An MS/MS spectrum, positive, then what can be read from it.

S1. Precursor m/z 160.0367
86.0600;5 101.0596;72 116.0469;100 [C6H7NNa+] 118.0860;6 128.0190;4 128.0816;4 160.0367;22 [C7H7NNaO2+ precursor]
Identity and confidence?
Best ion formula, uncertain: C7H7NNaO2+. tR 0.3 min.
Candidates for C7H7NO2 [M+Na]+, with the chance of each: 2-Pyridylacetic acid, O=C(O)Cc1ccccn1: 0.10 | 6-methylpyridine-2-carboxylic acid, Cc1cccc(C(=O)O)n1: 0.03 | something else: 0.87

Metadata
Organism or sample type: Homo sapiens
MS platform: Q Exactive
Study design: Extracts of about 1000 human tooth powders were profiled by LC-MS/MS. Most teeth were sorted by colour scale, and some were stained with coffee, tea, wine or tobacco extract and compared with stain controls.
Material: tooth powder
Method: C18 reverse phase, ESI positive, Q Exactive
Extract: methanol-water (1:1)
Clinical group: no disease reported
Title: phase2 1000 teeth
Tags: Teeth, Stains
MassIVE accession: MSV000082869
